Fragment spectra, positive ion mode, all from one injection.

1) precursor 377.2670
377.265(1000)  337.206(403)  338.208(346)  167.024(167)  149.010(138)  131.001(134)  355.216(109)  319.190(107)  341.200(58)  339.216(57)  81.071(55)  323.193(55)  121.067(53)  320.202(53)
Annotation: Composition C21H38NaO4+; not identified further. This ion alone may not settle the call. Some main peaks are unassigned, so the spectrum may be mixed. Elutes at 8.1 min.

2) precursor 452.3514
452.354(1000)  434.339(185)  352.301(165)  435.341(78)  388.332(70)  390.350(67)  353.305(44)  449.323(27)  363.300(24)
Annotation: Best ion formula, uncertain: C30H46NO2+. A better scan would help confirm this. Elutes at 8.3 min.

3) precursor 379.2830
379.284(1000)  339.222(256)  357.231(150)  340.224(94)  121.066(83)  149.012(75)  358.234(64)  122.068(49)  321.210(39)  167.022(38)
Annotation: Best ion formula, uncertain: C23H39O4+. A better scan would help confirm this. Elutes at 8.6 min.

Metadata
Source given for the study: food metagenome
Acquired on: maXis
Preparation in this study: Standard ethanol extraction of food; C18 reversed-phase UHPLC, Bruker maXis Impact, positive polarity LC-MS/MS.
Extract: ethanol
Method: C18 RP-UHPLC, maXis Impact, positive LC-MS/MS
Material: Mexican_style_pork_stew_no_potatoes_tomato_based_sauce_mixture_cerdo_guisado_sin_papas
Project: GFOP - Food - Plate13 complex
Tags: Global FoodOmics, GFOP, food, complex foods, metabolome, microbiome
